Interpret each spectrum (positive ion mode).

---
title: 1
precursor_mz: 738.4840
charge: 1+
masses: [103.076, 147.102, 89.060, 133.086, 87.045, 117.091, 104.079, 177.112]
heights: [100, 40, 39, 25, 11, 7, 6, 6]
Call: Ion C33H72NO16+, likely [M+NH4]+ of C33H68O16; structure open. Class: Organooxygen compounds. This scan alone may not settle the call. Elutes at 3.1 min.
Structure candidates for C33H68O16 [M+NH4]+, most likely first: CCCOCCOCCOCCOCCOCCOCCOCCOCCOCCOCCOCCOCCOCCOCCOCCO, p=14%; not listed, p=86%
Peak assignments: m/z 87.045 C4H7O2+; m/z 89.060 C4H9O2+; m/z 103.076 C5H11O2+; m/z 117.091 C6H13O2+; m/z 147.102 C7H15O3+; m/z 177.112 C8H17O4+

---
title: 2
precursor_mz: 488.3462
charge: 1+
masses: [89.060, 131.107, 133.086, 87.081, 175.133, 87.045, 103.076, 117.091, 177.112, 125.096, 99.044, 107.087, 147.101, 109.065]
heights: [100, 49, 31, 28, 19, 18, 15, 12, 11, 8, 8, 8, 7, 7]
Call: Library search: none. No confident formula. By mass alone: 147.101 C7H15O3+, 131.107 C7H15O2+, 117.091 C6H13O2+, 109.065 C7H9O+, 103.076 C5H11O2+, 99.044 C5H7O2+, 89.060 C4H9O2+, 87.081 C5H11O+, 87.045 C4H7O2+. Often a marker: 89.060 (polyethylene glycol unit); isomers are possible. Elutes at 3.2 min.

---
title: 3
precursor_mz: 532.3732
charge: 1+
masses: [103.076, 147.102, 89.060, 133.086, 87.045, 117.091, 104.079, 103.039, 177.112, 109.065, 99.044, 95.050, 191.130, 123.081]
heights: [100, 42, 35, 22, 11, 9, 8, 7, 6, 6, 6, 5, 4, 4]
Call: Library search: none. Ranked ion formulas (unconfirmed): C26H56NNaO6P+ 0.19. By mass alone: 147.102 C7H15O3+, 117.091 C6H13O2+, 109.065 C7H9O+, 103.076 C5H11O2+, 103.039 C4H7O3+, 99.044 C5H7O2+, 89.060 C4H9O2+, 87.045 C4H7O2+. Often a marker: 89.060 (polyethylene glycol unit); isomers are possible. Elutes at 3.1 min.

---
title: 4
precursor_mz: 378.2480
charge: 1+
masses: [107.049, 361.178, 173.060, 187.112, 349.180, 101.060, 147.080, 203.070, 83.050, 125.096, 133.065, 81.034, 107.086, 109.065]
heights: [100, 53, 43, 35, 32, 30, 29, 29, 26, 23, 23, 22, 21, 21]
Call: Ion C18H36NO7+, likely [M+NH4]+ of C18H32O7; structure open. This scan alone may not settle the call. Elutes at 3.3 min.
Peak assignments: m/z 81.034 C5H5O+; m/z 83.050 C5H7O+; m/z 101.060 C5H9O2+; m/z 107.049 C7H7O+; m/z 107.086 C8H11+; m/z 109.065 C7H9O+; m/z 133.065 C9H9O+; m/z 147.080 C10H11O+; m/z 173.060 C11H9O2+; m/z 187.112 C13H15O+ (C5H21NO6 lost); m/z 203.070 C12H11O3+ (C6H25NO4 lost)

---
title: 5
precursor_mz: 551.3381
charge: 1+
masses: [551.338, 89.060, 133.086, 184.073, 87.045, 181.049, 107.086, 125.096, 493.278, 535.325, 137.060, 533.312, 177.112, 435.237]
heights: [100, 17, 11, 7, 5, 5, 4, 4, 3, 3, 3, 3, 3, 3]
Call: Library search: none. No confident formula. By mass alone: 107.086 C8H11+, 89.060 C4H9O2+, 87.045 C4H7O2+. Often a marker: 89.060 (polyethylene glycol unit); isomers are possible. Elutes at 3.5 min.

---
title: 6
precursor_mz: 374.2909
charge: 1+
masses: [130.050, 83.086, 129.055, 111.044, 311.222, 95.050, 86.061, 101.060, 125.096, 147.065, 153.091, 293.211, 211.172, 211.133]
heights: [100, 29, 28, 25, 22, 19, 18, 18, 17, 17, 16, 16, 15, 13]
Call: Ion formula probably C20H40NO5+. Elutes at 3.4 min.
Peak assignments: m/z 83.086 C6H11+; m/z 86.061 C4H8NO+; m/z 95.050 C6H7O+; m/z 101.060 C5H9O2+; m/z 111.044 C6H7O2+; m/z 129.055 C6H9O3+; m/z 130.050 C5H8NO3+; m/z 147.065 C6H11O4+; m/z 153.091 C9H13O2+; m/z 293.211 C18H29O3+ (C2H11NO2 lost); m/z 311.222 C18H31O4+ (C2H9NO lost)

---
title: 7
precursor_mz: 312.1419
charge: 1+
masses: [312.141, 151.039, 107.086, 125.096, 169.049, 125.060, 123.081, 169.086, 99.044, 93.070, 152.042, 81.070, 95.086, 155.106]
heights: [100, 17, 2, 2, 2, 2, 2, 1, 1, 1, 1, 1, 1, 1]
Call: Ion formula probably C13H23NNaO6+. This ion alone may not settle the call. Elutes at 3.3 min.
Peak assignments: m/z 81.070 C6H9+; m/z 93.070 C7H9+; m/z 95.086 C7H11+; m/z 99.044 C5H7O2+; m/z 107.086 C8H11+; m/z 123.081 C8H11O+ (C5H12NNaO5 lost); m/z 125.060 C7H9O2+ (C6H14NNaO4 lost); m/z 151.039 C8H7O3+ (C5H16NNaO3 lost); m/z 155.106 C9H15O2+ (C4H8NNaO4 lost); m/z 169.049 C8H9O4+ (C5H14NNaO2 lost); m/z 169.086 C9H13O3+ (C4H10NNaO3 lost); m/z 312.141 precursor

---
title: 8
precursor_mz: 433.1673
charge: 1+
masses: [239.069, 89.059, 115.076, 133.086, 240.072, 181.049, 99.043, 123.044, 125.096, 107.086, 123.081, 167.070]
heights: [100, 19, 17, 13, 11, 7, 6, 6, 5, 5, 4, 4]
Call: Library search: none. No confident formula. By mass alone: 123.044 C7H7O2+, 115.076 C6H11O2+. Elutes at 3.2 min.

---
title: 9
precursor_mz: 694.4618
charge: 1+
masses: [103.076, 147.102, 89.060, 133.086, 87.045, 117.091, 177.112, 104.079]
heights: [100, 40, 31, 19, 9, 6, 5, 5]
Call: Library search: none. Ranked ion formulas (unconfirmed): C37H64N3O9+ 0.12. By mass alone: 147.102 C7H15O3+, 117.091 C6H13O2+, 103.076 C5H11O2+, 89.060 C4H9O2+, 87.045 C4H7O2+. Often a marker: 89.060 (polyethylene glycol unit); isomers are possible. Elutes at 3.1 min.

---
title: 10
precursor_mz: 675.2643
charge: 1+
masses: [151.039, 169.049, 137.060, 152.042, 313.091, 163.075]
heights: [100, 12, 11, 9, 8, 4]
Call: Tentatively COc1cc(CC(CO)C(CO)Cc2ccc(OC3OC(COC(=O)c4ccc(O)c(OC)c4)C(O)C(O)C3O)c(OC)c2)ccc1O or a related isomer (C34H42O14, [M+H]+). Class: Lignan glycosides. Elutes at 3.2 min.
Structure candidates for C34H42O14 [M+H]+, most likely first: COc1cc(CC(CO)C(CO)Cc2ccc(OC3OC(COC(=O)c4ccc(O)c(OC)c4)C(O)C(O)C3O)c(OC)c2)ccc1O, p=41%; not listed, p=59%
Peak assignments: m/z 137.060 C8H9O2+; m/z 151.039 C8H7O3+; m/z 163.075 C10H11O2+; m/z 169.049 C8H9O4+; m/z 313.091 C14H17O8+

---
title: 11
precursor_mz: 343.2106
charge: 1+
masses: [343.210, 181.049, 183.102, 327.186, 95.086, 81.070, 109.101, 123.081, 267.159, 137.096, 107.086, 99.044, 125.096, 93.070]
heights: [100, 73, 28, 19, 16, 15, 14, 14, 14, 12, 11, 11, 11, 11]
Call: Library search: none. No confident formula. By mass alone: 137.096 C9H13O+, 123.081 C8H11O+, 109.101 C8H13+, 107.086 C8H11+, 99.044 C5H7O2+, 95.086 C7H11+, 93.070 C7H9+, 81.070 C6H9+. Elutes at 3.4 min.

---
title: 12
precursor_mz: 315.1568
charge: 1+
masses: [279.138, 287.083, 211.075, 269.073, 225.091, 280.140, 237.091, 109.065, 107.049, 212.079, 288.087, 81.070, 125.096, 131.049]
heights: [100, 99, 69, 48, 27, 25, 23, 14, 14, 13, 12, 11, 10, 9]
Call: Composition C17H24NaO4+; not identified further. This ion alone may not settle the call. Elutes at 3.1 min.

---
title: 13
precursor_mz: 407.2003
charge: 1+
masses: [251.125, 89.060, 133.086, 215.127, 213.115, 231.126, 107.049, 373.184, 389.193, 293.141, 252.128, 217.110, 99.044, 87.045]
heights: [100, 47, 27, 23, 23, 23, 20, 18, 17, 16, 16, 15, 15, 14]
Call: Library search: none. No confident formula. By mass alone: 107.049 C7H7O+, 99.044 C5H7O2+, 89.060 C4H9O2+, 87.045 C4H7O2+. Often a marker: 89.060 (polyethylene glycol unit); isomers are possible. Elutes at 3.3 min.

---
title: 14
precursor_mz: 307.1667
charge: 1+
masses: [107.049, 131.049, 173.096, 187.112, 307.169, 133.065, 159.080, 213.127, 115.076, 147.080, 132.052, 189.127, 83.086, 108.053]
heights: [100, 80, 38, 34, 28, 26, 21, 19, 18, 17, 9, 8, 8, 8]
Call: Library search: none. Ranked ion formulas (unconfirmed): C14H28O5P+ 0.37. By mass alone: 115.076 C6H11O2+, 107.049 C7H7O+, 83.086 C6H11+. Elutes at 3.3 min.

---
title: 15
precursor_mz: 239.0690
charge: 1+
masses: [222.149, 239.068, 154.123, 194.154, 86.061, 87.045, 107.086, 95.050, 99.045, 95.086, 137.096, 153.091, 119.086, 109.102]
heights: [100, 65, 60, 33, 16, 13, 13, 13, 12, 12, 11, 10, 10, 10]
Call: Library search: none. No confident formula. By mass alone: 119.086 C9H11+, 99.045 C5H7O2+, 95.086 C7H11+, 95.050 C6H7O+, 87.045 C4H7O2+, 86.061 C4H8NO+. Elutes at 3.2 min.

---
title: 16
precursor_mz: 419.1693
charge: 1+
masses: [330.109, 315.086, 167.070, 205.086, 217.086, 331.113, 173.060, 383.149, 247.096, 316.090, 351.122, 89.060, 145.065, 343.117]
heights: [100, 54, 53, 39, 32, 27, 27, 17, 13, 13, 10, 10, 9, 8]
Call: [M+H]+ of C22H26O8; probably syringaresinol, COc1cc(C2OCC3C(c4cc(OC)c(O)c(OC)c4)OCC23)cc(OC)c1O or a near isomer. Elutes at 3.3 min.
Structure candidates for C22H26O8 [M+H]+, most likely first: syringaresinol, COc1cc(C2OCC3C(c4cc(OC)c(O)c(OC)c4)OCC23)cc(OC)c1O, p=33%; not listed, p=67%
Peak assignments: m/z 89.060 C4H9O2+; m/z 145.065 C10H9O+; m/z 167.070 C9H11O3+; m/z 173.060 C11H9O2+; m/z 205.086 C12H13O3+; m/z 217.086 C13H13O3+; m/z 247.096 C14H15O4+ (C8H12O4 lost); m/z 315.086 C17H15O6+ (C5H12O2 lost); m/z 330.109 C18H18O6+•; m/z 343.117 C19H19O6+ (C3H8O2 lost); m/z 351.122 C21H19O5+ (CH8O3 lost); m/z 383.149 C22H23O6+ (2 H2O lost)

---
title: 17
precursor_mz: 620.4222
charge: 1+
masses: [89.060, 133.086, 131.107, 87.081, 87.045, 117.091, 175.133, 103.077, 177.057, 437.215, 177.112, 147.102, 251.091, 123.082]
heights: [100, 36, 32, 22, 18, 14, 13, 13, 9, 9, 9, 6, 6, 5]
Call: Ion C28H62NO13+, likely [M+NH4]+ of C28H58O13; structure open. Class: Organooxygen compounds. This scan alone may not settle the call. Elutes at 3.4 min.
Structure candidates for C28H58O13 [M+NH4]+, most likely first: CCCOCCOCCOCCOCCOCCOCCOCCOCCOCCOCCOCCOCCOC, p=29%; COCCOCCOCCOCCOCCOCCOCCOCCOCCOCCOCCOCCOC(C)C, p=25%; not listed, p=46%
Peak assignments: m/z 87.045 C4H7O2+; m/z 87.081 C5H11O+; m/z 89.060 C4H9O2+; m/z 117.091 C6H13O2+; m/z 131.107 C7H15O2+; m/z 147.102 C7H15O3+; m/z 175.133 C9H19O3+; m/z 177.112 C8H17O4+; m/z 251.091 C13H15O5+

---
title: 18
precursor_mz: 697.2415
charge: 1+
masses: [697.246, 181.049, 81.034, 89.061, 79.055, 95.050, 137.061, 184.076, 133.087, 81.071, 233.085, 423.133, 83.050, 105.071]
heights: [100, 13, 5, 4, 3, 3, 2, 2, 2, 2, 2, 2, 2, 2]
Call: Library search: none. No confident formula. By mass alone: 95.050 C6H7O+, 81.034 C5H5O+, 79.055 C6H7+. Elutes at 3.2 min.

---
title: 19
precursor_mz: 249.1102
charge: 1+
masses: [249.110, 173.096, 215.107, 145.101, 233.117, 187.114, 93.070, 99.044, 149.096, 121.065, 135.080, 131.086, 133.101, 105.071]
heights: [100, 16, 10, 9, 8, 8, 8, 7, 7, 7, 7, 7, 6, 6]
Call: Ion C12H18NaO4+, likely [M+Na]+ of C12H18O4; structure open. This scan alone may not settle the call. Elutes at 3.4 min.
Peak assignments: m/z 93.070 C7H9+ (C5H9NaO4 lost); m/z 99.044 C5H7O2+ (C7H11NaO2 lost); m/z 121.065 C8H9O+ (C4H9NaO3 lost); m/z 131.086 C10H11+ (C2H7NaO4 lost); m/z 135.080 C9H11O+ (C3H7NaO3 lost); m/z 145.101 C11H13+ (CH5NaO4 lost); m/z 149.096 C10H13O+ (C2H5NaO3 lost); m/z 173.096 C12H13O+ (H5NaO3 lost); m/z 249.110 precursor

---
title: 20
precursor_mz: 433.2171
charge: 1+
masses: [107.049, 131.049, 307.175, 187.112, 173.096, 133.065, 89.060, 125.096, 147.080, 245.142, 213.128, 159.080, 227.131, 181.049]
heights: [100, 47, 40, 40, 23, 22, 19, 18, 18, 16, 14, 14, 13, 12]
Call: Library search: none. No confident formula. By mass alone: 107.049 C7H7O+, 89.060 C4H9O2+. Often a marker: 89.060 (polyethylene glycol unit); isomers are possible. Elutes at 3.3 min.

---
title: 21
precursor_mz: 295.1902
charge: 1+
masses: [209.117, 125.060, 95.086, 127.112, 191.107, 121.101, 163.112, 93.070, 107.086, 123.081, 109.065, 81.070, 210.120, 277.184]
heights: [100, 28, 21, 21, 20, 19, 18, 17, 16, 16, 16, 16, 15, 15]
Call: Ion C17H27O4+, likely [M+H]+ of C17H26O4; structure open. Elutes at 3.5 min.
Peak assignments: m/z 81.070 C6H9+; m/z 93.070 C7H9+; m/z 95.086 C7H11+; m/z 107.086 C8H11+ (C9H16O4 lost); m/z 109.065 C7H9O+ (C10H18O3 lost); m/z 121.101 C9H13+ (C8H14O4 lost); m/z 123.081 C8H11O+ (C9H16O3 lost); m/z 125.060 C7H9O2+ (C10H18O2 lost); m/z 127.112 C8H15O+ (C9H12O3 lost); m/z 163.112 C11H15O+ (C6H12O3 lost); m/z 191.107 C12H15O2+ (C5H12O2 lost); m/z 209.117 C12H17O3+ (C5H10O lost)

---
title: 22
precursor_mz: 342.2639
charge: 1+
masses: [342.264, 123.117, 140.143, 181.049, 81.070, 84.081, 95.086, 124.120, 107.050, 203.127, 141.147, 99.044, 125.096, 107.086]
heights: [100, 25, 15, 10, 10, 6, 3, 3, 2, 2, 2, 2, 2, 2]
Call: Ion formula probably C19H36NO4+. Elutes at 3.3 min.
Peak assignments: m/z 81.070 C6H9+; m/z 84.081 C5H10N+; m/z 95.086 C7H11+; m/z 99.044 C5H7O2+; m/z 107.050 C7H7O+; m/z 107.086 C8H11+; m/z 123.117 C9H15+; m/z 140.143 C9H18N+; m/z 203.127 C10H19O4+ (C9H17N lost); m/z 342.264 precursor

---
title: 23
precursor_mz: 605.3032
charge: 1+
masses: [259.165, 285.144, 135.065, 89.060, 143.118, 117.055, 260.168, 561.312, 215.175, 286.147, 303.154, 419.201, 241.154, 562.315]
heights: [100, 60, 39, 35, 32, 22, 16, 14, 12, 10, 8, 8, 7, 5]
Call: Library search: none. Ranked ion formulas (unconfirmed): C26H45N4O12+ 0.26. By mass alone: 143.118 C7H15N2O+, 117.055 C5H9O3+, 89.060 C4H9O2+. Often a marker: 89.060 (polyethylene glycol unit); isomers are possible. Elutes at 3.5 min.

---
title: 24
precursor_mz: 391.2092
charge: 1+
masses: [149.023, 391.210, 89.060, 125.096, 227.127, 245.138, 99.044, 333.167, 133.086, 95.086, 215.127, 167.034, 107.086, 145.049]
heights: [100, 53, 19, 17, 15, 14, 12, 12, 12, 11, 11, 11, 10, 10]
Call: Ion formula probably C20H32NaO6+. This scan alone may not settle the call. Elutes at 3.4 min.
Peak assignments: m/z 89.060 C4H9O2+; m/z 95.086 C7H11+; m/z 99.044 C5H7O2+; m/z 107.086 C8H11+; m/z 145.049 C6H9O4+; m/z 149.023 C8H5O3+; m/z 167.034 C8H7O4+; m/z 215.127 C11H19O4+ (C9H13NaO2 lost); m/z 227.127 C12H19O4+ (C8H13NaO2 lost); m/z 333.167 C17H26NaO5+ (C3H6O lost); m/z 391.210 precursor

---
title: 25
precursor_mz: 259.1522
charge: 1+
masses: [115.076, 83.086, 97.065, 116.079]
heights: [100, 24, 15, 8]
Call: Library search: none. No confident formula. By mass alone: 83.086 C6H11+. Elutes at 3.4 min.

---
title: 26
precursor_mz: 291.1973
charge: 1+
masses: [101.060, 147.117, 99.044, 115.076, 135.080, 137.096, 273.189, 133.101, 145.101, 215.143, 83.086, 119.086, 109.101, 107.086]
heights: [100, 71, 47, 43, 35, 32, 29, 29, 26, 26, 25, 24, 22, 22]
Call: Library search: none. No confident formula. By mass alone: 147.117 C11H15+, 145.101 C11H13+, 137.096 C9H13O+, 135.080 C9H11O+, 119.086 C9H11+, 115.076 C6H11O2+, 109.101 C8H13+, 107.086 C8H11+, 101.060 C5H9O2+, 99.044 C5H7O2+, 83.086 C6H11+. Elutes at 3.2 min.

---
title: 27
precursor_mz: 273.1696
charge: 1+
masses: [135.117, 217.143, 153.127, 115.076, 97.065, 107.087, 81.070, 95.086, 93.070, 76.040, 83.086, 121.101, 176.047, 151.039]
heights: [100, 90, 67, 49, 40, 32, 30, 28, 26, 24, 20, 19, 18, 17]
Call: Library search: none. No confident formula. By mass alone: 153.127 C10H17O+, 135.117 C10H15+, 121.101 C9H13+, 115.076 C6H11O2+, 97.065 C6H9O+, 95.086 C7H11+, 93.070 C7H9+, 83.086 C6H11+, 81.070 C6H9+. Elutes at 3.4 min.

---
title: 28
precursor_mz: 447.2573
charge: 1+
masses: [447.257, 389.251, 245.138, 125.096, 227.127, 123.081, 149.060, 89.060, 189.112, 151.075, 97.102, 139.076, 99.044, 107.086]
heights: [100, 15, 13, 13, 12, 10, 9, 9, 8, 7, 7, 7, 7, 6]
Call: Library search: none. No confident formula. By mass alone: 123.081 C8H11O+, 107.086 C8H11+, 99.044 C5H7O2+, 97.102 C7H13+, 89.060 C4H9O2+. Often a marker: 89.060 (polyethylene glycol unit); isomers are possible. Elutes at 3.5 min.

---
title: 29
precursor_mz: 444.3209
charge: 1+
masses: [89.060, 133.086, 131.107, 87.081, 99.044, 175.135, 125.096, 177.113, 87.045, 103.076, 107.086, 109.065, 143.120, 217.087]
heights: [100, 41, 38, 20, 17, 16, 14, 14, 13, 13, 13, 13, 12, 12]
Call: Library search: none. No confident formula. By mass alone: 131.107 C7H15O2+, 109.065 C7H9O+, 107.086 C8H11+, 103.076 C5H11O2+, 99.044 C5H7O2+, 89.060 C4H9O2+, 87.081 C5H11O+, 87.045 C4H7O2+. Often a marker: 89.060 (polyethylene glycol unit); isomers are possible. Elutes at 3.1 min.

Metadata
Listed for the study as a whole: Homo sapiens, environmental samples
Mass spectrometer: Orbitrap (Q-Exactive)
Study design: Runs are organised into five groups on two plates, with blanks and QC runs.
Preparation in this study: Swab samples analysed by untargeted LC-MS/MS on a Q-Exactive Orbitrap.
Material: swab
